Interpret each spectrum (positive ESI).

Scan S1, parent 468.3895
85.101 <16> (C6H13+), 89.060 <100>, 97.101 <5> (C7H13+), 111.117 <3>, 133.086 <50>, 170.118 <4>, 177.112 <15>, 257.247 <7> (C16H33O2+), 283.175 <13> (C12H27O7+ (C12H27N lost)), 451.363 <20> (C24H51O7+ (NH3 lost))
Call: Likely formula C24H50O7 ([M+NH4]+, ion C24H54NO7+). Confidence 0.82. RT = 346 s.
Candidates for C24H50O7 [M+NH4]+, with the chance of each: 0.38 Hexaethylene glycol monododecyl ether, CCCCCCCCCCCCOCCOCCOCCOCCOCCOCCO | 0.05 CCCCCCCCCCC(C)OCCOCCOCCOCCOCCOCCO (in silico) | 0.57 none of these

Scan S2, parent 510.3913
86.097 <9> (C5H12N+), 104.107 <100> (C5H14NO+), 125.000 <6> (C2H6O4P+), 167.980 <1>, 184.073 <14> (C5H15NO4P+), 510.392 <20> (C26H57NO6P+ (precursor))
Call: Likely the lipid LPC O-18:0 (C26H56NO6P, [M+H]+). Confidence 0.76. RT = 342 s

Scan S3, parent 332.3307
91.054 <36> (C7H7+), 240.269 <24> (C16H34N+ (C7H8 lost)), 332.331 <100> (C23H42N+ (precursor))
Call: [M]+ of C23H42N: Benzyl-dimethyl-tetradecylammonium, CCCCCCCCCCCCCC[N+](C)(C)Cc1ccccc1, or an isomer much like it. Likely class: Benzene and substituted derivatives. Confidence 0.97. RT = 332 s.
Candidates for C23H42N [M]+, with the chance of each: 0.97 Benzyl-dimethyl-tetradecylammonium, CCCCCCCCCCCCCC[N+](C)(C)Cc1ccccc1 | 0.03 none of these

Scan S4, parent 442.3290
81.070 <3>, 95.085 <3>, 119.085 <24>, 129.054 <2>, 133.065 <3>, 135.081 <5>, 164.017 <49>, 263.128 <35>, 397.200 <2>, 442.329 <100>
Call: Ion formula C26H45NNaO3+; adduct and structure open. Another ion of the same compound would help confirm this. RT = 334 s

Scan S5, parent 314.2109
81.070 <29> (C6H9+), 95.086 <31> (C7H11+), 109.101 <24> (C8H13+), 119.086 <85> (C9H11+ (C11H17NO2 lost)), 123.117 <12> (C9H15+ (C11H13NO2 lost)), 135.117 <22> (C10H15+ (C10H13NO2 lost)), 243.211 <14> (C18H27+ (C2HNO2 lost)), 261.221 <28>, 279.232 <100>, 297.242 <20>
Call: Ion formula C20H28NO2+; adduct and structure open. A better scan would help confirm this. Confidence 0.97. RT = 334 s

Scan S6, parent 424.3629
89.060 <100>, 90.977 <6>, 107.070 <2>, 133.086 <77>, 151.097 <7> (C6H15O4+), 177.111 <11>, 195.123 <6> (C8H19O5+), 220.936 <6>, 239.149 <81> (C10H23O6+ (C12H27N lost)), 355.216 <3>
Call: Likely Laureth-5, CCCCCCCCCCCCOCCOCCOCCOCCOCCO or a close isomer (C22H46O6, [M+NH4]+). Confidence 0.78. RT = 343 s.
Candidates for C22H46O6 [M+NH4]+, with the chance of each: 0.49 Laureth-5, CCCCCCCCCCCCOCCOCCOCCOCCOCCO | 0.17 CCCCCCCCCCC(C)OCCOCCOCCOCCOCCO | 0.09 CCCCCCCCCC(CC)OCCOCCOCCOCCOCCO | 0.04 CCCCCCCC(CCCC)OCCOCCOCCOCCOCCO | 0.21 none of these

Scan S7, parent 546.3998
85.101 <21> (C6H13+), 89.060 <100>, 121.065 <41> (C8H9O+), 133.086 <74>, 165.091 <29> (C10H13O2+), 177.112 <21>, 247.206 <29> (C17H27O+), 291.232 <38> (C19H31O2+), 403.233 <20> (C20H35O8+ (C9H21N lost)), 529.373 <24> (C29H53O8+ (NH3 lost))
Call: [M+NH4]+ of C29H52O8; a weak lead is CCCCCCCCCc1ccc(OCCOCCOCCOCCOCCOCCOCCO)cc1 or something close to it. Confidence 0.52. RT = 335 s.
Candidates for C29H52O8 [M+NH4]+, with the chance of each: 0.22 CCCCCCCCCc1ccc(OCCOCCOCCOCCOCCOCCOCCO)cc1 | 0.18 CCCCCCC(C)(C)c1ccc(OCCOCCOCCOCCOCCOCCOCCO)cc1 | 0.60 none of these

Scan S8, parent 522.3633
85.029 <15> (C4H5O2+), 95.086 <6> (C7H11+), 97.065 <7> (C6H9O+), 107.086 <5> (C8H11+), 129.055 <7> (C6H9O3+), 135.117 <40> (C10H15+), 153.127 <100> (C10H17O+), 171.138 <93> (C10H19O2+), 189.149 <12> (C10H21O3+), 341.269 <5> (C20H37O4+ (C6H15NO5 lost))
Call: Likely Rha-C10-C10, CCCCCCCC(CC(=O)O)OC(=O)CC(CCCCCCC)OC1OC(C)C(O)C(O)C1O or a close isomer (C26H48O9, [M+NH4]+). Confidence 0.76. RT = 330 s.
Candidates for C26H48O9 [M+NH4]+, with the chance of each: 0.76 Rha-C10-C10, CCCCCCCC(CC(=O)O)OC(=O)CC(CCCCCCC)OC1OC(C)C(O)C(O)C1O | 0.24 none of these

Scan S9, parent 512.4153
85.101 <19> (C6H13+), 89.060 <100> (C4H9O2+), 97.101 <4> (C7H13+), 117.091 <5> (C6H13O2+), 133.086 <58> (C6H13O3+), 177.112 <17> (C8H17O4+), 257.247 <8> (C16H33O2+), 301.273 <5>, 327.201 <9> (C14H31O8+ (C12H27N lost)), 495.389 <15> (C26H55O8+ (NH3 lost))
Call: Likely Dodecylheptaglycol, CCCCCCCCCCCCOCCOCCOCCOCCOCCOCCOCCO or a close isomer (C26H54O8, [M+NH4]+). Confidence 0.70. RT = 345 s.
Candidates for C26H54O8 [M+NH4]+, with the chance of each: 0.70 Dodecylheptaglycol, CCCCCCCCCCCCOCCOCCOCCOCCOCCOCCOCCO | 0.30 none of these

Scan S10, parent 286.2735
81.070 <13> (C6H9+), 83.086 <8> (C6H11+), 85.101 <11> (C6H13+), 95.086 <20> (C7H11+ (C10H25NO2 lost)), 97.101 <6> (C7H13+ (C10H23NO2 lost)), 109.101 <9> (C8H13+ (C9H23NO2 lost)), 111.117 <5> (C8H15+ (C9H21NO2 lost)), 268.263 <20> (C17H34NO+ (H2O lost)), 269.247 <64> (C17H33O2+ (NH3 lost)), 286.274 <100> (C17H36NO2+ (precursor))
Call: Likely Pentadecanoyl Ethanolamide, CCCCCCCCCCCCCCC(=O)NCCO or a close isomer (C17H35NO2, [M+H]+). Confidence 0.84. RT = 329 s.
Candidates for C17H35NO2 [M+H]+, with the chance of each: 0.13 Pentadecanoyl Ethanolamide, CCCCCCCCCCCCCCC(=O)NCCO | 0.87 none of these

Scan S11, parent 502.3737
85.101 <24> (C6H13+), 89.060 <100>, 121.065 <60> (C8H9O+), 133.086 <66>, 165.091 <42> (C10H13O2+), 177.112 <19>, 247.206 <29> (C17H27O+), 291.232 <39>, 359.207 <55> (C18H31O7+ (C9H21N lost)), 485.347 <29> (C27H49O7+ (NH3 lost))
Call: [M+NH4]+ of C27H48O7; a weak lead is CCCCCCCCCc1ccc(OCCOCCOCCOCCOCCOCCO)cc1 or something close to it. Confidence 0.51. RT = 336 s.
Candidates for C27H48O7 [M+NH4]+, with the chance of each: 0.21 CCCCCCC(C)(C)c1ccc(OCCOCCOCCOCCOCCOCCO)cc1 | 0.14 CCCCCCCCCc1ccc(OCCOCCOCCOCCOCCOCCO)cc1 | 0.65 none of these

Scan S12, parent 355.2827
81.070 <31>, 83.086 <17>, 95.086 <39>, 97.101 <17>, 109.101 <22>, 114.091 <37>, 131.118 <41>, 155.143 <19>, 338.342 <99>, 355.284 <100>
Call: Ion formula C21H39O4+; adduct and structure open. A better scan would help confirm this. RT = 329 s

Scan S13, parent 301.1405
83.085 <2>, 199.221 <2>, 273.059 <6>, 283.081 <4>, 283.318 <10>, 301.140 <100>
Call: Ion formula probably C16H22NaO4+. A better scan would help confirm this. RT = 331 s

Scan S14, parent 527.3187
169.047 <2> (C6H10NaO4+), 187.058 <2> (C6H12NaO5+), 211.131 <24> (C10H20NaO3+), 342.309 <1>, 357.189 <18> (C16H30NaO7+ (C10H18O2 lost)), 381.261 <26> (C20H38NaO5+ (C6H10O4 lost)), 527.319 <100> (C26H48NaO9+ (precursor))
Call: Likely Rha-C10-C10, CCCCCCCC(CC(=O)O)OC(=O)CC(CCCCCCC)OC1OC(C)C(O)C(O)C1O or a close isomer (C26H48O9, [M+Na]+). Confidence 0.80. RT = 330 s.
Candidates for C26H48O9 [M+Na]+, with the chance of each: 0.80 Rha-C10-C10, CCCCCCCC(CC(=O)O)OC(=O)CC(CCCCCCC)OC1OC(C)C(O)C(O)C1O | 0.20 none of these

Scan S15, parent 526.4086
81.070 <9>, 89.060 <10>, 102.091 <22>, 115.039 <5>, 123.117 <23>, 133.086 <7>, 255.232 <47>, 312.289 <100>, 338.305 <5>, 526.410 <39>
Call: Formula candidates: C30H56NO6+ (score 0.89, explains 94%). Assuming C30H56NO6+: main product ions: 338.305 C21H40NO2+, 312.289 C19H38NO2+, 255.232 C16H31O2+, 123.117 C9H15+, 115.039 C5H7O3+, 81.070 C6H9+. RT = 342 s

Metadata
Species: Homo sapiens
Instrument: Q Exactive
Study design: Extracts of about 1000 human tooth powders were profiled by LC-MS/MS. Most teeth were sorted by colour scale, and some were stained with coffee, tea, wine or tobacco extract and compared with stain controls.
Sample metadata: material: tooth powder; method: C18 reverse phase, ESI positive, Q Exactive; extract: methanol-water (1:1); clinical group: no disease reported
Title: phase2 1000 teeth
MassIVE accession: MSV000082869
